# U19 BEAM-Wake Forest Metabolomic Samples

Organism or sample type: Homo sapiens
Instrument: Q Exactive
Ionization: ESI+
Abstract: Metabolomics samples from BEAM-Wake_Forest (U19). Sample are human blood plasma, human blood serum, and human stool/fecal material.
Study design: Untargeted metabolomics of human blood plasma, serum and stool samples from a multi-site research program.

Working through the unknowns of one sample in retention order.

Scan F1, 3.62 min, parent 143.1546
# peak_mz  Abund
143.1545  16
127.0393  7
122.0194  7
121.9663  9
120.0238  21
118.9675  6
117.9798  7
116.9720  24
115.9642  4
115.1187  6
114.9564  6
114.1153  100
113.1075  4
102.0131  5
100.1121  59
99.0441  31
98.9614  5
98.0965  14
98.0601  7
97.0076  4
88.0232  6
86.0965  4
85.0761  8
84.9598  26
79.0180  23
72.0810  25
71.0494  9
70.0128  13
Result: Ion C8H19N2+, likely [M+H]+ of C8H18N2; structure open.
Peak assignments: 143.1545: precursor; 100.1121: C6H14N+ (C2H5N lost); 98.0965: C6H12N+ (C2H7N lost); 85.0761: C4H9N2+ (C4H10 lost); 72.0810: C4H10N+ (C4H9N lost)

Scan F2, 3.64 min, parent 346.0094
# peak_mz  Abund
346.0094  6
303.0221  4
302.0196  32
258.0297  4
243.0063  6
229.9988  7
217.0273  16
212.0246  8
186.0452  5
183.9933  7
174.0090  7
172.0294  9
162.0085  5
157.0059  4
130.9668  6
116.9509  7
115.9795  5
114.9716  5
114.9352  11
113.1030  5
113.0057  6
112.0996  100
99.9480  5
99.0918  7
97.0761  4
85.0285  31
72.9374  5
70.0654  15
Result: Mass differences fit CO2 to 302.0196. By mass alone: 99.0918 C5H11N2+, 85.0285 C4H5O2+, 70.0654 C4H8N+.

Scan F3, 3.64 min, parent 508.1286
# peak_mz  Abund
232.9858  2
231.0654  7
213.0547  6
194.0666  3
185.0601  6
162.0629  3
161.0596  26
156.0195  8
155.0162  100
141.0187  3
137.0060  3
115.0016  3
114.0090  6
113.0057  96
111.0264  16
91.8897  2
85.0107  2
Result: No annotation.

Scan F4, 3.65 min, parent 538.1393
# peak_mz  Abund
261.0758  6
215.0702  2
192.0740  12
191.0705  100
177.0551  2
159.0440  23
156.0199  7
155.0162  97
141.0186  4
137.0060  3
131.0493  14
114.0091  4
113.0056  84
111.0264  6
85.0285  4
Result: Unassigned.

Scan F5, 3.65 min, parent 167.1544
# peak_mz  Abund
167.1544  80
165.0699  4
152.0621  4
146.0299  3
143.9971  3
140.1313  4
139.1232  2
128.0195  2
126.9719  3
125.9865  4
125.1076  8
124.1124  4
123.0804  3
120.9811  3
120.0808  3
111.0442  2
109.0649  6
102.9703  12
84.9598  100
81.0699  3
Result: Ion formula probably C10H19N2+. This spectrum alone may not be enough to confirm it.

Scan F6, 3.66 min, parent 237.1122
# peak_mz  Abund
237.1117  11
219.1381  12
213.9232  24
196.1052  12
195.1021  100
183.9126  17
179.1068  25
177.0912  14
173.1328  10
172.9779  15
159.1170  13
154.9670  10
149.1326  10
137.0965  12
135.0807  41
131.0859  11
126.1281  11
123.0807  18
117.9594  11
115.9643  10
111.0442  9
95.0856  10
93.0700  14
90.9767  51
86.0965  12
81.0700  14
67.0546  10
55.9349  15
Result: Mass differences fit C2H2O to 195.1021, C2H4O2 to 177.0912. By mass alone: 159.1170 C12H15+, 149.1326 C11H17+, 137.0965 C9H13O+, 135.0807 C9H11O+, 131.0859 C10H11+, 123.0807 C8H11O+, 111.0442 C6H7O2+, 95.0856 C7H11+, 93.0700 C7H9+, 86.0965 C5H12N+, 81.0700 C6H9+, 67.0546 C5H7+.

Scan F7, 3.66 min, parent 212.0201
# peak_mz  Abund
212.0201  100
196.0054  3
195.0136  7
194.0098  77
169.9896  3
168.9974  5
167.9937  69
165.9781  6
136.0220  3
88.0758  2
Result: Likely 2-(1,3-benzothiazol-2-ylsulfanyl)ethanol, OCCSc1nc2ccccc2s1 (C9H9NOS2, [M+H]+).
Chance of each structure for C9H9NOS2 [M+H]+: 2-(1,3-benzothiazol-2-ylsulfanyl)ethanol, OCCSc1nc2ccccc2s1 (0.78); something else (0.22)
Peak assignments: 212.0201: precursor; 194.0098: C9H8NS2+ (H2O lost); 167.9937: C7H6NS2+ (C2H4O lost); 165.9781: C7H4NS2+ (C2H6O lost)

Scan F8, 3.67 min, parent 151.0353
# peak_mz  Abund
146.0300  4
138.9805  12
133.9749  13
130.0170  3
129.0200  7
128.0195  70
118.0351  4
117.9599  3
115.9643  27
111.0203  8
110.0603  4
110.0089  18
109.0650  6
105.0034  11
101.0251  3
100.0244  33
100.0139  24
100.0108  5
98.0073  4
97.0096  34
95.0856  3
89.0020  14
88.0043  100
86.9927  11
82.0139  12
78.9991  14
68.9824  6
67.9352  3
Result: Probably not a sample metabolite as such: magnesium adduct ion, MgC5H7N2O2+. A better scan would help confirm this.

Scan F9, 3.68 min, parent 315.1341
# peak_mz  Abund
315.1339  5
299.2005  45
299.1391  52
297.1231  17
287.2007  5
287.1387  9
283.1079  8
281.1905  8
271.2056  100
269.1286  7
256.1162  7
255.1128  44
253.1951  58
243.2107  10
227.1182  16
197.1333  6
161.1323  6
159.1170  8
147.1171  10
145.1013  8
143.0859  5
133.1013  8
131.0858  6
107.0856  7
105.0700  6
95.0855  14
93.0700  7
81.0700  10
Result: Ion formula probably C17H19N2O4+. Much of the strong signal is not assigned to this ion.

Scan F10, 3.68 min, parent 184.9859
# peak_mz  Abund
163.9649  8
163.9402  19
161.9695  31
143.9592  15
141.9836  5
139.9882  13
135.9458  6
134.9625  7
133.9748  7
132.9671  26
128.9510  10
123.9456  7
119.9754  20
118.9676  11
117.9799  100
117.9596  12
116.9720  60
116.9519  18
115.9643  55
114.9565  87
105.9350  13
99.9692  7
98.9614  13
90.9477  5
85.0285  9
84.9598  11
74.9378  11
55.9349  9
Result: Likely inorganic or metal-containing ion.

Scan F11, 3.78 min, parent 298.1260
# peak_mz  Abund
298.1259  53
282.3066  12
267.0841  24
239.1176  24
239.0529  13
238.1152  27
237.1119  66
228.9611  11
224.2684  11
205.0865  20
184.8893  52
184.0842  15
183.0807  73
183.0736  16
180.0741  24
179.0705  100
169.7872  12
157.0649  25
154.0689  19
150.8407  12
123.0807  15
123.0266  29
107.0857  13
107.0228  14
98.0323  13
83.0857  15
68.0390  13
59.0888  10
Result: Ion formula probably C18H20NOS+. Much of the strong signal is not assigned to this ion.

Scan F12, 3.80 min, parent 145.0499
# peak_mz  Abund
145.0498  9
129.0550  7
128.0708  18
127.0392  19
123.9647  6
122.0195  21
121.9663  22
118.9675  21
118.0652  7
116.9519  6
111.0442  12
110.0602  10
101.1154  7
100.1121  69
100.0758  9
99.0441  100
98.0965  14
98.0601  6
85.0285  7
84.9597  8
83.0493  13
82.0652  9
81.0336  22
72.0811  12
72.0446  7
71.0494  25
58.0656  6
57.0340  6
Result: Ion formula C6H9O4+; adduct and structure open.

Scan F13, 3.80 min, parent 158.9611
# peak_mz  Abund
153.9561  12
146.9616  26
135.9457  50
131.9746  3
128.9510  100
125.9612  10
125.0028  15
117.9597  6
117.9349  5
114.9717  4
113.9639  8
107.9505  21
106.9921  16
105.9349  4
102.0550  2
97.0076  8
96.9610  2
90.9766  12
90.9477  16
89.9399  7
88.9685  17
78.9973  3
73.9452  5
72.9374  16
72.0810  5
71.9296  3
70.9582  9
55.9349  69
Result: Likely inorganic or metal-containing ion.

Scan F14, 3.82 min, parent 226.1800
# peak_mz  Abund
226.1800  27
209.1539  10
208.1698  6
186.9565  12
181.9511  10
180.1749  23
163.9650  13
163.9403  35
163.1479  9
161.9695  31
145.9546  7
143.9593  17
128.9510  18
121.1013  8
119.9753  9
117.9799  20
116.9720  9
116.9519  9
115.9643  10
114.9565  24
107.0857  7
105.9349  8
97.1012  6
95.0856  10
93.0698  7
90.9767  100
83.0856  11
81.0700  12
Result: Ion formula probably C13H24NO2+. A better scan would help confirm this. Much of the strong signal is not assigned to this ion.

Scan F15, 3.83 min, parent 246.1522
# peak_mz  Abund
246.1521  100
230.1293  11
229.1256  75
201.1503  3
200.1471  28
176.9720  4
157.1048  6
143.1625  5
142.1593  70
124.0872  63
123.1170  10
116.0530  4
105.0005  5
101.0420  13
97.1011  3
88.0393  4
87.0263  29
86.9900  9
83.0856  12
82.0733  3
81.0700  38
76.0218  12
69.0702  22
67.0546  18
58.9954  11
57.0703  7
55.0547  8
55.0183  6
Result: [M+H]+ of C12H23NO2S; best candidate, uncertain: 2-octyl-1,3-thiazolidine-4-carboxylic acid, CCCCCCCCC1NC(C(=O)O)CS1.
Chance of each structure for C12H23NO2S [M+H]+: 2-octyl-1,3-thiazolidine-4-carboxylic acid, CCCCCCCCC1NC(C(=O)O)CS1 (0.67); 2-heptyl-2-methyl-1,3-thiazolidine-4-carboxylic acid, CCCCCCCC1(C)NC(C(=O)O)CS1 (0.03); something else (0.30)
Peak assignments: 246.1521: precursor; 229.1256: C12H21O2S+ (NH3 lost); 200.1471: C11H22NS+ (CH2O2 lost); 157.1048: C9H17S+ (C3H7NO2 lost); 142.1593: C9H20N+; 123.1170: C9H15+; 116.0530: C5H10NS+; 105.0005: C3H5O2S+; 101.0420: C5H9S+; 97.1011: C7H13+; 88.0393: C3H6NO2+; 87.0263: C4H7S+; 86.9900: C3H3OS+; 83.0856: C6H11+; 81.0700: C6H9+; 76.0218: C2H6NS+; 69.0702: C5H9+; 67.0546: C5H7+; 58.9954: C2H3S+; 57.0703: C4H9+; 55.0547: C4H7+; 55.0183: C3H3O+

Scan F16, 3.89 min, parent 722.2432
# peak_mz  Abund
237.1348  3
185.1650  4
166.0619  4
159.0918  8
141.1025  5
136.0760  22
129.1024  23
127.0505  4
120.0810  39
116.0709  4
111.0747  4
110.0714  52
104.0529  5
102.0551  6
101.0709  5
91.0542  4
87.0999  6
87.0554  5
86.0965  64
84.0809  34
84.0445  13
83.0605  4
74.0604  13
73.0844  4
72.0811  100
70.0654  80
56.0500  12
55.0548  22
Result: By mass alone: 159.0918 C10H11N2+, 141.1025 C7H13N2O+, 136.0760 C8H10NO+, 129.1024 C6H13N2O+, 120.0810 C8H10N+, 110.0714 C5H8N3+, 102.0551 C4H8NO2+, 101.0709 C4H9N2O+, 87.0554 C3H7N2O+, 86.0965 C5H12N+, 84.0809 C5H10N+, 84.0445 C4H6NO+, 74.0604 C3H8NO+, 72.0811 C4H10N+, 70.0654 C4H8N+, 56.0500 C3H6N+, 55.0548 C4H7+.

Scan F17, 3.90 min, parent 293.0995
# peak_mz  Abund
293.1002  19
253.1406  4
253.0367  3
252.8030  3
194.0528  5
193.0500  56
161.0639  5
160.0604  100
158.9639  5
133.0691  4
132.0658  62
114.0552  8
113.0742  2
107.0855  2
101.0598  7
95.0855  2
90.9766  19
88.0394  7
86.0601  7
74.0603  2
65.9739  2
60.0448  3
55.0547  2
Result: Ion C10H17N2O8+, likely [M+H]+ of C10H16N2O8; structure open.
Peak assignments: 293.1002: precursor; 160.0604: C6H10NO4+; 132.0658: C5H10NO3+; 114.0552: C5H8NO2+; 101.0598: C5H9O2+; 88.0394: C3H6NO2+; 86.0601: C4H8NO+

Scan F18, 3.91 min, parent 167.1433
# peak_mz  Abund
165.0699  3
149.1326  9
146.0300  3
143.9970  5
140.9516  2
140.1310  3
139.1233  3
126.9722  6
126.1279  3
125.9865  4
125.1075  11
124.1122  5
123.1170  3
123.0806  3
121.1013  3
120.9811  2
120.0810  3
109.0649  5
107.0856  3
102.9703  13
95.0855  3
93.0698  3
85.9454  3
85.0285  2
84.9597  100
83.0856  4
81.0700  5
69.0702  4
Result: Ion formula C11H19O+; adduct and structure open.

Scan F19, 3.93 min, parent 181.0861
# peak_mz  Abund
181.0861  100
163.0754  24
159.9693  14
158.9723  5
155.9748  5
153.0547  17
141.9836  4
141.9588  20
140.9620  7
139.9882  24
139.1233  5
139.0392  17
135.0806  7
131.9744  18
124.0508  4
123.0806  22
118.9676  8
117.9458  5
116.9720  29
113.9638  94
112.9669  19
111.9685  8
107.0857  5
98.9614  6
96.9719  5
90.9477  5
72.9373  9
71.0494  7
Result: Ion C10H13O3+, likely [M+H]+ of C10H12O3; structure open. Much of the strong signal is not assigned to this ion.
